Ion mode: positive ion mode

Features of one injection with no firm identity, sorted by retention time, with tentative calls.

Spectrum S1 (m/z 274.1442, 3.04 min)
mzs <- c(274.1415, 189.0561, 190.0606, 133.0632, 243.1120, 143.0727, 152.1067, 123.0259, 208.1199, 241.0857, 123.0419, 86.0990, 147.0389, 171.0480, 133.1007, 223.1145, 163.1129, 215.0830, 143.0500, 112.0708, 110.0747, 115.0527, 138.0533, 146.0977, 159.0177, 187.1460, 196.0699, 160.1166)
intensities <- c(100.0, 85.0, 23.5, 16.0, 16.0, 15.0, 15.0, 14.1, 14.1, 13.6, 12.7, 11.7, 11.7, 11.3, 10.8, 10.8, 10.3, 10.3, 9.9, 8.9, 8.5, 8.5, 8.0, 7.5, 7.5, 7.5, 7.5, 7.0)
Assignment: C16H20NO3+; most likely C16H19NO3 as [M+H]+. No structure assigned.

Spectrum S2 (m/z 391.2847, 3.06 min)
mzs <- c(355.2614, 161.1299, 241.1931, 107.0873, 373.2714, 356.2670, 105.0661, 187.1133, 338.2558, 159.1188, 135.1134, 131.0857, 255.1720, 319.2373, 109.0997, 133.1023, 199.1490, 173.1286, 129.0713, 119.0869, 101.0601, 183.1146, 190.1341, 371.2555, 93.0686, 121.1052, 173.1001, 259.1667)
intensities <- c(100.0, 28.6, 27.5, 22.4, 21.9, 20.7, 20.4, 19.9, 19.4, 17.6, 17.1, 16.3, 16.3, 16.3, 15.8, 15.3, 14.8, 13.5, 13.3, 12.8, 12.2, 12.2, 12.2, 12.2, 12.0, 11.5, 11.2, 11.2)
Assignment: Ion formula C24H39O4+; adduct and structure open.

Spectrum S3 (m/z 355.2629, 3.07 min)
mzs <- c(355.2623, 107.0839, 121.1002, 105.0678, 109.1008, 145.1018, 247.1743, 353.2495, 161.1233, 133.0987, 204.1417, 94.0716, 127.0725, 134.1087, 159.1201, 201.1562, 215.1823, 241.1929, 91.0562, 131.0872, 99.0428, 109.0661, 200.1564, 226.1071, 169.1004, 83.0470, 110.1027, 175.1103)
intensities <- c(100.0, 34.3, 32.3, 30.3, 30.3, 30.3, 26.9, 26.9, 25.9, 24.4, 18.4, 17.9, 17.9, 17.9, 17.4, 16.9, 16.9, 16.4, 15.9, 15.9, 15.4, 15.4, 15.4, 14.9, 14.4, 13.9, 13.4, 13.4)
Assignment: Ion formula probably C24H35O2+. Some main peaks are unassigned, so the spectrum may be mixed.

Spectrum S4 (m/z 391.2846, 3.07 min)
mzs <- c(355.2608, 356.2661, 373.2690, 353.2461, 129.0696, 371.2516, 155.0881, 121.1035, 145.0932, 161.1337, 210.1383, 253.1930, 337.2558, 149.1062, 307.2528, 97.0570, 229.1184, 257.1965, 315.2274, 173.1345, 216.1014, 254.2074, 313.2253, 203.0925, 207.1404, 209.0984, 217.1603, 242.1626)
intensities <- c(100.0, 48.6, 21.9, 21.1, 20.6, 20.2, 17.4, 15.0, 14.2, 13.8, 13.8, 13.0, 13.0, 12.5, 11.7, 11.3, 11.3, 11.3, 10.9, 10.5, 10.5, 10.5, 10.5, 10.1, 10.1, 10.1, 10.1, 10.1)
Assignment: Ion formula C24H39O4+; adduct and structure open. Some main peaks are unassigned, so the spectrum may be mixed.

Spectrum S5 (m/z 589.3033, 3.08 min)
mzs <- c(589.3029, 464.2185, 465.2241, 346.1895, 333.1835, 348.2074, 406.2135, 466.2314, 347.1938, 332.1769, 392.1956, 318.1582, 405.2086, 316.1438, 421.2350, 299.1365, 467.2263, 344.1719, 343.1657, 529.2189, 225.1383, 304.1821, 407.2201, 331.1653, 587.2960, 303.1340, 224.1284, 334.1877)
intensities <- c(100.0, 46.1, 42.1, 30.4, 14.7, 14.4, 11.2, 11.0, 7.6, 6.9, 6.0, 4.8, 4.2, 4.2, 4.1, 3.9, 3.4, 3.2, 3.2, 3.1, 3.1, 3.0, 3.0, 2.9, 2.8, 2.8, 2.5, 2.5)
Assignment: C33H41N4O6+; most likely C33H40N4O6 as [M+H]+. No structure assigned. Likely class: Tetrapyrroles and derivatives. (p = 0.83).
Peak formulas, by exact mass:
466.2314 = C26H32N3O5+
465.2241 = C28H33O6+
392.1956 = C23H26N3O3+
346.1895 = C22H24N3O+
333.1835 = C23H25O2+
332.1769 = C23H24O2+•
331.1653 = C18H23N2O4+
318.1582 = C20H20N3O+
316.1438 = C20H18N3O+
303.1340 = C16H19N2O4+
299.1365 = C17H19N2O3+
225.1383 = C15H17N2+
224.1284 = C12H18NO3+
Chance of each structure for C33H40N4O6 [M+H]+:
CC=C1C(=CC2=NC(=Cc3[nH]c(CC4NC(=O)C(CC)=C4C)c(C)c3CCC(=O)O)C(CCC(=O)O)=C2C)NC(=O)C1C (in silico), p=10%
none of these, p=90%

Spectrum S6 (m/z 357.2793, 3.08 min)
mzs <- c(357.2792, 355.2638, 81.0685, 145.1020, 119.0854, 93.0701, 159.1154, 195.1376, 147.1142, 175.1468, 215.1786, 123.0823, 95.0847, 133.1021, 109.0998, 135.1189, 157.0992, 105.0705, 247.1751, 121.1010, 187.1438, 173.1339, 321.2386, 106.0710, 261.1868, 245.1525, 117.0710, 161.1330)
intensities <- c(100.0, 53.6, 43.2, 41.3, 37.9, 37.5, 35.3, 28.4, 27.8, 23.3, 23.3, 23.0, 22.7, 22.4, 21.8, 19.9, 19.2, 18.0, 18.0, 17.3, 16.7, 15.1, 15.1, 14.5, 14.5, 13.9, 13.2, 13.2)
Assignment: Ion formula C24H37O2+; adduct and structure open.

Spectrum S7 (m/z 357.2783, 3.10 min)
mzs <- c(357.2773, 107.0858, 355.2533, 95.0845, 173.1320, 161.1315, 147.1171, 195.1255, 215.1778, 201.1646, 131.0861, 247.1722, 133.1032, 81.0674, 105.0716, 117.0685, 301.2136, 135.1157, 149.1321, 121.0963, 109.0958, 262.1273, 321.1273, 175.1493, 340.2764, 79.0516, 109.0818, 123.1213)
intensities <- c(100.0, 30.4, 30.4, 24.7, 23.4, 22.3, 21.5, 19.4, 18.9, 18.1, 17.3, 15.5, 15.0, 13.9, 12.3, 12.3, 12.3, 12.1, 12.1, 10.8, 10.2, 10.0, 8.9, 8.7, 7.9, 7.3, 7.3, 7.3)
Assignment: Ion formula probably C24H37O2+.

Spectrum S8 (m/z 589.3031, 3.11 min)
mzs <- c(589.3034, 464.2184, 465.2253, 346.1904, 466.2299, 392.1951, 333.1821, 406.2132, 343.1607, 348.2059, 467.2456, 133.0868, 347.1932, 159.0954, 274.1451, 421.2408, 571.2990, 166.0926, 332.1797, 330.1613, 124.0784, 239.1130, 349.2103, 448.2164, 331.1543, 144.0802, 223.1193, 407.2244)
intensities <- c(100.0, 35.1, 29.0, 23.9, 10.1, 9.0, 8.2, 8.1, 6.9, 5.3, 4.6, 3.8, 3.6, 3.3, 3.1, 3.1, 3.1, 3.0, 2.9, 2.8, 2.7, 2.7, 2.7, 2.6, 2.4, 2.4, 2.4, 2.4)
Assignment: Ion formula probably C33H41N4O6+. Likely class: Tetrapyrroles and derivatives. (p = 0.68).
Peak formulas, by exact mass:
589.3034 = C33H41N4O6+ precursor
467.2456 = C29H31N4O2+
465.2253 = C28H33O6+
421.2408 = C21H33N4O5+
407.2244 = C27H27N4+
392.1951 = C23H26N3O3+
348.2059 = C22H26N3O+
346.1904 = C22H24N3O+
343.1607 = C14H23N4O6+
332.1797 = C14H26N3O6+
239.1130 = C10H15N4O3+
144.0802 = C10H10N+
Chance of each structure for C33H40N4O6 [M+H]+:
C=CC1=C(C)C(CC2=NC(=Cc3[nH]c(CC4NC(=O)C(C)=C4CC)c(C)c3CCC(=O)O)C(CCC(=O)O)=C2C)NC1=O, p=39%
CCC1=C(C)C(C=c2[nH]c(=Cc3[nH]c(CC4NC(=O)C(C)=C4CC)c(C)c3CCC(=O)O)c(CCC(=O)O)c2C)=NC1=O, p=5%
CCC1=C(C)C(=O)N=C1C=c1[nH]c(=Cc2[nH]c(CC3NC(=O)C(CC)=C3C)c(C)c2CCC(=O)O)c(CCC(=O)O)c1C, p=4%
none of these, p=52%

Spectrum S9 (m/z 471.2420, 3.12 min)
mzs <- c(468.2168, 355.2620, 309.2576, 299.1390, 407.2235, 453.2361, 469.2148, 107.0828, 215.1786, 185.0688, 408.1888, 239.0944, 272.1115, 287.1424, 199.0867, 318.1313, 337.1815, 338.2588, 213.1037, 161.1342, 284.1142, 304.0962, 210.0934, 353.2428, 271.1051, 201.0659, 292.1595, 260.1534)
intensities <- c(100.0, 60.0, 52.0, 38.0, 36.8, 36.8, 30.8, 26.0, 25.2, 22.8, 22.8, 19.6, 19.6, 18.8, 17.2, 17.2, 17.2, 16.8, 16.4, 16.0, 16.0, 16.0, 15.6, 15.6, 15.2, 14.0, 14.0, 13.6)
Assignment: Ion formula C24H39O7S+; adduct and structure open. This scan alone may not settle the call. Some main peaks are unassigned, so the spectrum may be mixed.

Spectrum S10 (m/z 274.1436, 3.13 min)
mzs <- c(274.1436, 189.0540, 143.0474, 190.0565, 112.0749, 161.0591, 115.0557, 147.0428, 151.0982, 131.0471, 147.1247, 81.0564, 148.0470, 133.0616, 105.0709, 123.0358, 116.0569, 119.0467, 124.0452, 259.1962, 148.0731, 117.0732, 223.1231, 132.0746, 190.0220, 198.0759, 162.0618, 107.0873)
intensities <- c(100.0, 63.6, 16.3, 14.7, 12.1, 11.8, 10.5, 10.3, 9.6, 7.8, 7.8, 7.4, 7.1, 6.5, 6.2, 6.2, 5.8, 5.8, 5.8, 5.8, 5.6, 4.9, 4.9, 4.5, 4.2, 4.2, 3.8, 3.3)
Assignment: C16H20NO3+; most likely C16H19NO3 as [M+H]+. No structure assigned. This scan alone may not settle the call. (p = 0.80).
Peak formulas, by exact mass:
274.1436 = C16H20NO3+ precursor
189.0540 = C11H9O3+
161.0591 = C10H9O2+
151.0982 = C9H13NO+•
147.0428 = C9H7O2+
112.0749 = C6H10NO+
Chance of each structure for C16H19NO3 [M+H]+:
O=C(C=CC=Cc1ccc(O)c(O)c1)N1CCCCC1, p=20%
none of these, p=80%

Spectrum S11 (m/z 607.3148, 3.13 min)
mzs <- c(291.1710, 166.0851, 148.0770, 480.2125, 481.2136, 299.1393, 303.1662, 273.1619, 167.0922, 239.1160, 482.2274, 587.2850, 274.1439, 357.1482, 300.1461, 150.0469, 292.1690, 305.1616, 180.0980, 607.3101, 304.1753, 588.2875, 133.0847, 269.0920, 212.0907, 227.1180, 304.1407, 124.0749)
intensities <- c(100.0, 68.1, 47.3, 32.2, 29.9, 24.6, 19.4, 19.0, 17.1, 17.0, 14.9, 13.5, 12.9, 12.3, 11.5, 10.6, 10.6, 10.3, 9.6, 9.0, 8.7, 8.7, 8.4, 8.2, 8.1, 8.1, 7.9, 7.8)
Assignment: C33H43N4O7+; most likely C33H42N4O7 as [M+H]+. No structure assigned. Likely class: Tetrapyrroles and derivatives. (p = 0.72).
Peak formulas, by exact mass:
607.3101 = C33H43N4O7+ precursor
481.2136 = C30H29N2O4+
357.1482 = C24H21O3+
304.1753 = C14H26NO6+
303.1662 = C12H23N4O5+
300.1461 = C17H20N2O3+•
299.1393 = C17H19N2O3+
292.1690 = C20H22NO+
291.1710 = C16H23N2O3+
274.1439 = C16H20NO3+
273.1619 = C21H21+
269.0920 = C15H13N2O3+
239.1160 = C15H15N2O+
227.1180 = C14H15N2O+
212.0907 = C10H14NO4+
180.0980 = C5H14N3O4+
167.0922 = C7H11N4O+
166.0851 = C9H12NO2+
124.0749 = C7H10NO+

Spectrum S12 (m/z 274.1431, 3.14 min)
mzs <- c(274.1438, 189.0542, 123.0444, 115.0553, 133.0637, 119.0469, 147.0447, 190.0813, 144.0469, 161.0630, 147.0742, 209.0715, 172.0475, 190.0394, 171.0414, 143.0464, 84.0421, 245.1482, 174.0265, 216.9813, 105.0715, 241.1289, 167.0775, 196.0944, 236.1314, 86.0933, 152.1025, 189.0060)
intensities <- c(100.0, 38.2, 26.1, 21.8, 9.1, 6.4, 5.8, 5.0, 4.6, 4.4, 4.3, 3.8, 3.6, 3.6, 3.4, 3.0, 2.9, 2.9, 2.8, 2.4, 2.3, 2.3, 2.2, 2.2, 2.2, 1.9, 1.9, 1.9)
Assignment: Ion formula C16H20NO3+; adduct and structure open. This scan alone may not settle the call. (p = 0.96).
Peak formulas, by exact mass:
274.1438 = C16H20NO3+ precursor
189.0542 = C11H9O3+
133.0637 = C9H9O+
123.0444 = C7H7O2+

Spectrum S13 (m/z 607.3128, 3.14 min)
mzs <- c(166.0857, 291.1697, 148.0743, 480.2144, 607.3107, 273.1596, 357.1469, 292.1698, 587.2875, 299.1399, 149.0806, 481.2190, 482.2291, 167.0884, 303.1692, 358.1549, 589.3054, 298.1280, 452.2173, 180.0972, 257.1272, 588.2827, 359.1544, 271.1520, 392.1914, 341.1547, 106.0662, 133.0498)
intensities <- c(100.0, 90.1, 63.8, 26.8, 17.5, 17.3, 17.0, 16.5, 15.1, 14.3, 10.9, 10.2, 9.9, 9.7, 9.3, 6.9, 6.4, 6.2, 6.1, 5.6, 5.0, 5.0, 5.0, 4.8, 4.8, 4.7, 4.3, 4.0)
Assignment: C33H43N4O7+; most likely C33H42N4O7 as [M+H]+. No structure assigned. Likely class: Tetrapyrroles and derivatives. (p = 0.75).
Peak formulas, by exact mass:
607.3107 = C33H43N4O7+ precursor
359.1544 = C14H23N4O7+
358.1549 = C22H20N3O2+
357.1469 = C24H21O3+
341.1547 = C24H21O2+
303.1692 = C17H23N2O3+
298.1280 = C14H20NO6+
292.1698 = C20H22NO+
291.1697 = C16H23N2O3+
273.1596 = C16H21N2O2+
271.1520 = C14H23O5+
257.1272 = C15H17N2O2+
180.0972 = C5H14N3O4+
166.0857 = C9H12NO2+
148.0743 = C9H10NO+

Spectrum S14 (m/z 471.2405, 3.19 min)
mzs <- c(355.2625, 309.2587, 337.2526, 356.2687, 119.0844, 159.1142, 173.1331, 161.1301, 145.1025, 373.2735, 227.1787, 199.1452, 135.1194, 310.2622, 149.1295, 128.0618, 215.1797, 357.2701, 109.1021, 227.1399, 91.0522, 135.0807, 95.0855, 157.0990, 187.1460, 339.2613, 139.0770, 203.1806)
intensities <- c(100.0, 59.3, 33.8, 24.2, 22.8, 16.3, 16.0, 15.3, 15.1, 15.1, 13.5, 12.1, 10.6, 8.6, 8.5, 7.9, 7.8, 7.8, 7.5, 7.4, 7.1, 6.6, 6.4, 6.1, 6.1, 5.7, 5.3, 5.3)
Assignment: C24H39O7S+; most likely C24H38O7S as [M+H]+. No structure assigned. Some main peaks are unassigned, so the spectrum may be mixed.

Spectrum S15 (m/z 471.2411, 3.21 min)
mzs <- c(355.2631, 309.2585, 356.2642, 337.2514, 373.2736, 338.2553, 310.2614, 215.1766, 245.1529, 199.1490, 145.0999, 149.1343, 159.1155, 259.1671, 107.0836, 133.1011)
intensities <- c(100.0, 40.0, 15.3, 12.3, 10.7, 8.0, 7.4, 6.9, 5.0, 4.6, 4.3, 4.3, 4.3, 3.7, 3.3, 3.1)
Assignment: C24H39O7S+; most likely C24H38O7S as [M+H]+. No structure assigned. (p = 0.80).
Peak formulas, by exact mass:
373.2736 = C24H37O3+
355.2631 = C21H39O2S+
245.1529 = C16H21O2+
159.1155 = C12H15+
145.0999 = C11H13+
Chance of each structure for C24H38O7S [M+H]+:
CC(CCC(=O)O)C1CCC2C3CCC4CC(OS(=O)(=O)O)CCC4(C)C3CC(=O)C12C (in silico), p=13%
CC(CCC(=O)OS(=O)(=O)O)C1CCC2C3CCC4CC(O)CCC4(C)C3CC(=O)C12C (in silico), p=3%
none of these, p=84%
